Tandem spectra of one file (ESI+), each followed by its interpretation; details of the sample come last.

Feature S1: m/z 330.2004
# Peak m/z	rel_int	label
217.117	1.000	C9H17N2O4+
330.199	0.887	C15H28N3O5+ (precursor)
211.143	0.313	C11H19N2O2+
218.118	0.184	C13H16NO2+
129.101	0.177	C6H13N2O+
86.094	0.171
120.075	0.120	C3H10N3O2+
219.130	0.111
147.114	0.080
319.682	0.079
312.184	0.077
327.183	0.075
311.127	0.070
319.198	0.069
Interpretation: Tentative composition C15H28N3O5+. Elutes at 202 s.
Structure candidates for C15H27N3O5 [M+H]+, most likely first: Ile-Pro-Thr, CCC(C)C(N)C(=O)N1CCCC1C(=O)NC(C(=O)O)C(C)O (0.38); Leu-Pro-Thr, CC(C)CC(N)C(=O)N1CCCC1C(=O)NC(C(=O)O)C(C)O (0.07); something else (0.55)

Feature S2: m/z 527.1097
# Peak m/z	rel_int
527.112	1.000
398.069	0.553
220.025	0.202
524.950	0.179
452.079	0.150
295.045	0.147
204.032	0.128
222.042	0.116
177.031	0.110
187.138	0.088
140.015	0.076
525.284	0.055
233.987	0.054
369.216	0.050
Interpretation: Precursor loses C2H5NO2 to 452.079. Elutes at 202 s.

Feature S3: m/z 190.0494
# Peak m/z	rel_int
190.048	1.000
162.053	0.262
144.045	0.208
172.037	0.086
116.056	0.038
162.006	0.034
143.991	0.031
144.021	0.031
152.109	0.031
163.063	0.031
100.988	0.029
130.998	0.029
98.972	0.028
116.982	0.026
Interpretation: Precursor loses H2O to 172.037, CO to 162.053. Elutes at 204 s.

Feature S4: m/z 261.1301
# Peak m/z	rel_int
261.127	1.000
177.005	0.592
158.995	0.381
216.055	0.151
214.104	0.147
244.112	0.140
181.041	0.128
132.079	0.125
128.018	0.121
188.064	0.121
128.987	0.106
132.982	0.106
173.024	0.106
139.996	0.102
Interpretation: Unassigned. Elutes at 205 s.

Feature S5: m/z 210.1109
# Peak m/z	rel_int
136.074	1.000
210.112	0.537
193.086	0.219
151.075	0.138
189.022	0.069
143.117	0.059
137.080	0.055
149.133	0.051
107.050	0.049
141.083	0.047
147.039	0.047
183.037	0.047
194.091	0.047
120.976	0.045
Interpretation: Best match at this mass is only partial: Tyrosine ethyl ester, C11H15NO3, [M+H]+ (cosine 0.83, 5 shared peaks). Tentative formulas, best first: C11H16NO3+ (34% of fragment height). If right, neutral C11H15NO3, [M+H]+. If C11H16NO3+: fragments: 151.075 C9H11O2+, 136.074 C8H10NO+. Elutes at 205 s.

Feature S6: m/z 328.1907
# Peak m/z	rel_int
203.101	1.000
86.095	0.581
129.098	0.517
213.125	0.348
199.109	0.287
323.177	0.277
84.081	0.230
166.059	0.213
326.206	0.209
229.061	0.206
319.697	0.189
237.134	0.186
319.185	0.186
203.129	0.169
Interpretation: Fragments with one fitting formula: 86.095 C5H12N+, 84.081 C5H10N+. Often a marker: 86.095 (leucine or isoleucine immonium), 84.081 (lysine or pipecolate immonium); isomers are possible. Elutes at 208 s.

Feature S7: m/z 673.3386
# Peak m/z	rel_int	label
217.117	1.000
673.337	0.910	C29H49N6O12+ (precursor)
218.119	0.137
470.262	0.136	C26H36N3O5+
204.085	0.103
155.078	0.097
144.064	0.065	C6H10NO3+
186.075	0.053
254.146	0.052
359.123	0.039
199.105	0.038
421.204	0.038
217.087	0.037
671.785	0.037
Interpretation: Likely formula C29H48N6O12 ([M+H]+, ion C29H49N6O12+). Likely class: Polypeptides. Elutes at 210 s.
Structure candidates for C29H48N6O12 [M+H]+, most likely first: CC(=O)NC1C(OC(C)C(NC(=O)C2CCCN2C(=O)C(NC(=O)C2CCCN2C(=O)CN)C(C)C)C(=O)O)OC(CO)C(O)C1O (in silico) (0.15); something else (0.85)

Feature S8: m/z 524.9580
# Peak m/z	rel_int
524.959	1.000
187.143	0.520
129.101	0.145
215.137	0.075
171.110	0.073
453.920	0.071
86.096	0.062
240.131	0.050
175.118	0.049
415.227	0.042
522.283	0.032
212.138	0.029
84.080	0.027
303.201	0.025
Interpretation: Fragments with one fitting formula: 86.096 C5H12N+, 84.080 C5H10N+. Elutes at 212 s.

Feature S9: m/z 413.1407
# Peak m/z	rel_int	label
281.097	1.000	C10H13N6O4+
136.061	0.589	C5H6N5+
162.041	0.444
129.103	0.122
413.140	0.110	C15H21N6O8+ (precursor)
282.097	0.105	C14H12N5O2+
348.078	0.089
213.146	0.069
137.066	0.055
175.124	0.050
219.070	0.050	C6H11N4O5+
86.096	0.049	C5H12N+
209.098	0.049
120.063	0.048
Interpretation: [M+H]+ of C15H20N6O8; probably N6-Threonylcarbamoyladenosine, CC(O)C(NC(=O)Nc1ncnc2c1ncn2C1OC(CO)C(O)C1O)C(=O)O or a near isomer. Elutes at 214 s.
Structure candidates for C15H20N6O8 [M+H]+, most likely first: N6-Threonylcarbamoyladenosine, CC(O)C(NC(=O)Nc1ncnc2c1ncn2C1OC(CO)C(O)C1O)C(=O)O (0.38); CC(O)C(NC(=O)N(c1ncnc2nc[nH]c12)C1OC(CO)C(O)C1O)C(=O)O (0.05); CC(O)C(NC(=O)Nc1ncnc2nc[nH]c12)C(=O)OC1OC(CO)C(O)C1O (0.03); something else (0.54)

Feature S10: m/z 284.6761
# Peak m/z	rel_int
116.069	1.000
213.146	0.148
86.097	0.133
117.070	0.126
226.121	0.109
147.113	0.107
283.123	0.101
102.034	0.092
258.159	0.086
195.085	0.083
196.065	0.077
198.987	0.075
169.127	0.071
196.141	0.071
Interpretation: Unassigned. Elutes at 215 s.

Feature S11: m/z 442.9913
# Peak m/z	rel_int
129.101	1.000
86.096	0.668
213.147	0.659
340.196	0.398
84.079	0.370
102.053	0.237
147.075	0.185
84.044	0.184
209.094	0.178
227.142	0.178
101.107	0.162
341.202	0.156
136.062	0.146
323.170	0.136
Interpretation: Fragments with one fitting formula: 102.053 C4H8NO2+, 101.107 C5H13N2+, 86.096 C5H12N+, 84.079 C5H10N+, 84.044 C4H6NO+. Often a marker: 86.096 (leucine or isoleucine immonium), 84.079 (lysine or pipecolate immonium), 84.044 (glutamate or glutamine fragment); isomers are possible. Elutes at 215 s.

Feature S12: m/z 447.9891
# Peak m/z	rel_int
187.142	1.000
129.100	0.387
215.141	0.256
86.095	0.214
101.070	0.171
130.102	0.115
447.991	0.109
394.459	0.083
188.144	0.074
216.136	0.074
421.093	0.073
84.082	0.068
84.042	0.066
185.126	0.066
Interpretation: Fragments with one fitting formula: 101.070 C4H9N2O+, 86.095 C5H12N+. Often a marker: 86.095 (leucine or isoleucine immonium); isomers are possible. Elutes at 215 s.

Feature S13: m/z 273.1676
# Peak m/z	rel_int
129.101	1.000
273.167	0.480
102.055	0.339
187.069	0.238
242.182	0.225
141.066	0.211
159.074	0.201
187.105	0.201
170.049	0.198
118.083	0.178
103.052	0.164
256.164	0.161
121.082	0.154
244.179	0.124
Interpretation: No confident match or formula. Elutes at 217 s.

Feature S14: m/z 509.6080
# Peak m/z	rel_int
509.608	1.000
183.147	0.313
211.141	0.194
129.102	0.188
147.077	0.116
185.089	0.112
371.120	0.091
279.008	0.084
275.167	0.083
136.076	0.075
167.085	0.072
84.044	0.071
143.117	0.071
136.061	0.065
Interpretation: Fragments with one fitting formula: 136.076 C8H10NO+, 84.044 C4H6NO+. Often a marker: 136.076 (tyrosine immonium), 84.044 (glutamate or glutamine fragment); isomers are possible. Elutes at 220 s.

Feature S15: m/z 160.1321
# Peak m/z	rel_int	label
160.132	1.000	C8H18NO2+ (precursor)
86.095	0.622	C5H12N+ loss of C3H6O2
98.974	0.139
87.098	0.041
141.956	0.032
131.998	0.019
142.948	0.019
125.021	0.017
99.973	0.015
114.051	0.015
131.006	0.015
136.079	0.015
114.129	0.014
116.958	0.014
Interpretation: Ion formula C8H18NO2+; adduct and structure open. This scan alone may not settle the call. Elutes at 220 s.

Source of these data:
Organism: Mus musculus
Instrument: Bruker impact HD (Q-TOF)
Sample metadata: time: embryonic day 15.5
Dataset: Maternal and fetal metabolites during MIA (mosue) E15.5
Keywords: pregnancy, microbiome, fetomaternal, E15.5
